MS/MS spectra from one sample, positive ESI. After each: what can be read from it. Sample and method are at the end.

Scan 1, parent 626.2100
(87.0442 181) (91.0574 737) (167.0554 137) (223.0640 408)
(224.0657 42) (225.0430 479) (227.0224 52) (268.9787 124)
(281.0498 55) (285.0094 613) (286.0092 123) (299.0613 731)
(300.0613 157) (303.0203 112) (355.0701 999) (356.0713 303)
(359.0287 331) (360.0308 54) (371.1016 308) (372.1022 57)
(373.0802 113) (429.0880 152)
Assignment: Likely siloxane background ion. Confidence 0.95. Observed at 11.0 min.

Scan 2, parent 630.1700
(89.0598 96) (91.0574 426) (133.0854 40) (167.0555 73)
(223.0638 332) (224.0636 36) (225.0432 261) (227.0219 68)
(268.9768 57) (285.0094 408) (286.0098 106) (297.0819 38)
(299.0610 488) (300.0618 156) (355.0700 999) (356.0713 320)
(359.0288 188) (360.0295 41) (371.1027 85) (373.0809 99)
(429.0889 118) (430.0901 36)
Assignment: Likely siloxane background ion. Confidence 0.95. Observed at 11.0 min.

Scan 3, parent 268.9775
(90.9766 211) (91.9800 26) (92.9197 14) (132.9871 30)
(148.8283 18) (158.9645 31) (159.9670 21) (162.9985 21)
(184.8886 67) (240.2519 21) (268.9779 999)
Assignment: Likely inorganic or metal-containing ion. Confidence 0.80. Observed at 11.3 min.

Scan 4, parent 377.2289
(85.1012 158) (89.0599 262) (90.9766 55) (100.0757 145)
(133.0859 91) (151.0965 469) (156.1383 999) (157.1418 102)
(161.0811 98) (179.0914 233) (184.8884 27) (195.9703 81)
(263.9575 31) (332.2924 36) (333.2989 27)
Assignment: Formula candidates: C17H33N2O7+ 0.17. Observed at 11.3 min.

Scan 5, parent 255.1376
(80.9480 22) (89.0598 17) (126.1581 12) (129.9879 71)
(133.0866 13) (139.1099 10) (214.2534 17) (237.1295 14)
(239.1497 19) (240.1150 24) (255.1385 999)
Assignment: Unknown. Observed at 11.4 min.

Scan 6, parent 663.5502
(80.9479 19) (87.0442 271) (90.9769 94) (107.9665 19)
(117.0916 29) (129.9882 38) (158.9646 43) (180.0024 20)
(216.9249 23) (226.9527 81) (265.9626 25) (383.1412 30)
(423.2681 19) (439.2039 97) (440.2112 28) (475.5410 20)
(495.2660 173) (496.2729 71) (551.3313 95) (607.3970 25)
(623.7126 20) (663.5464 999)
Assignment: Unknown. Observed at 11.7 min.

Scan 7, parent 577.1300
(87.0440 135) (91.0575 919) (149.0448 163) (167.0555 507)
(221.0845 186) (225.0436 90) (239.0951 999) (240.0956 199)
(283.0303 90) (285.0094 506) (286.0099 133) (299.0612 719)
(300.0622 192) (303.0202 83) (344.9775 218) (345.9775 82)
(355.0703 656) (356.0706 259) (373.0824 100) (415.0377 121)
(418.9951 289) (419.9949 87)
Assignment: Likely siloxane background ion. Confidence 0.95. Observed at 11.8 min.

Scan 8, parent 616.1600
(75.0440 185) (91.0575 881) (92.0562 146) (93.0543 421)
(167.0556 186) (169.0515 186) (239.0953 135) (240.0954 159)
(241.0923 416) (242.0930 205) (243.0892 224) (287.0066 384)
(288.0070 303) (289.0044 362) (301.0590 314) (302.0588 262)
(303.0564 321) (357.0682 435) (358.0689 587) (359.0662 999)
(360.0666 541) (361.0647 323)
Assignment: Not annotated. Observed at 11.8 min.

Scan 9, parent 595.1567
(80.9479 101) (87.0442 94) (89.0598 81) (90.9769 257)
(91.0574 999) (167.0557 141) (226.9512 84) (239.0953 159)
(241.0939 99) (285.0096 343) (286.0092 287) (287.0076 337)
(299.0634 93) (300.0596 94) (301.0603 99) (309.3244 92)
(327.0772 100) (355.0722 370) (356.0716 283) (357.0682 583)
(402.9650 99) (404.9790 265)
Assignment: No confident match or formula. Observed at 11.8 min.

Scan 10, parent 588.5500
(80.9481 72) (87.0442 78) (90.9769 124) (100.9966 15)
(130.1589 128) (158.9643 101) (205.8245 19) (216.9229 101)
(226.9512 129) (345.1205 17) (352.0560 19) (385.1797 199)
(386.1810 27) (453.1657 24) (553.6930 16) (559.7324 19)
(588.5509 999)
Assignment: Not annotated. Observed at 11.9 min.

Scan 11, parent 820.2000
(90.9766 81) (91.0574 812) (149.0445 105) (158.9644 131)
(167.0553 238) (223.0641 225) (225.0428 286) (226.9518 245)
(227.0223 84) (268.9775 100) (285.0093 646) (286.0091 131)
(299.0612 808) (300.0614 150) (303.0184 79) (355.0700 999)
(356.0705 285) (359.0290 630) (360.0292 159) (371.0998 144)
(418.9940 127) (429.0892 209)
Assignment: Likely siloxane background ion. Confidence 0.95. Observed at 12.0 min.

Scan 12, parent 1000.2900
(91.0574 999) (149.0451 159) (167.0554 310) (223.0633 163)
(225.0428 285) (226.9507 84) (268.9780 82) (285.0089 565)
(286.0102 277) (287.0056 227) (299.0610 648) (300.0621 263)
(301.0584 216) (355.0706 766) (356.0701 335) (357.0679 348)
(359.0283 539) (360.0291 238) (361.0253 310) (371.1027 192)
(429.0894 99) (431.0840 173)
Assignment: Likely siloxane background ion. Confidence 0.95. Observed at 12.1 min.

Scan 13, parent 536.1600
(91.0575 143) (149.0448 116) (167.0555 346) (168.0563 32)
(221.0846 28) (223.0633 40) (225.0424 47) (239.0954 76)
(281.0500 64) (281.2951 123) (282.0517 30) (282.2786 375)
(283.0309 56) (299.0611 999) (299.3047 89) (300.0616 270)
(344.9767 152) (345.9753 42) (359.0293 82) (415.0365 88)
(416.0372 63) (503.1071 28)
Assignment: Likely siloxane background ion. Confidence 0.95. Observed at 12.1 min.

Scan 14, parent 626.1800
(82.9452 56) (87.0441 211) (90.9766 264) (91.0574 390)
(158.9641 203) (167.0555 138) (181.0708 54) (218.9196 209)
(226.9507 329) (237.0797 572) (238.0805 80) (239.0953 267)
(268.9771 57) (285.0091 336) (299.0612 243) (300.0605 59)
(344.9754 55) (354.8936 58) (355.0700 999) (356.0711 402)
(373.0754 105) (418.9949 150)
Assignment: Likely siloxane background ion. Confidence 0.95. Observed at 12.1 min.

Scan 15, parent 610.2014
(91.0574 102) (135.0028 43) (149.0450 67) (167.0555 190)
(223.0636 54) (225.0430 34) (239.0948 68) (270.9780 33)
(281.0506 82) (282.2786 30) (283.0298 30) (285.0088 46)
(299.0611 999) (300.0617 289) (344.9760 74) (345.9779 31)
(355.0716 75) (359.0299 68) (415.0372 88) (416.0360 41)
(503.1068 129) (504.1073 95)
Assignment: Likely siloxane background ion. Confidence 0.95. Observed at 12.6 min.

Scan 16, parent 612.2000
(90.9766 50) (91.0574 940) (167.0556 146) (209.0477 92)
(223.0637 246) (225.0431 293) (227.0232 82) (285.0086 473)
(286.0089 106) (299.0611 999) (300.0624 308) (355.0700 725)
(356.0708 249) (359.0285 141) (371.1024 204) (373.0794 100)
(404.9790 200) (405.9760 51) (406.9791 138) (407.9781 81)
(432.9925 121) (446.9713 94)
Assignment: Likely siloxane background ion. Confidence 0.95. Observed at 12.8 min.

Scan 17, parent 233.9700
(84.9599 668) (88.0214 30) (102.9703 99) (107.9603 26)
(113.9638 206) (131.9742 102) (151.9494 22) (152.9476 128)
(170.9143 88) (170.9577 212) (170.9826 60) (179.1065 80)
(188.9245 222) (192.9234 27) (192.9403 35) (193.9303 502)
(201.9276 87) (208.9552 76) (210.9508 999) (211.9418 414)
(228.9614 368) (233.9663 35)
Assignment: Likely inorganic or metal-containing ion. Confidence 0.80. Observed at 13.2 min.

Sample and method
Instrument: Q Exactive
Method: positive mode
Run type: blank
Data set: Marine DOM Hawaii K-Bay Survey
Repository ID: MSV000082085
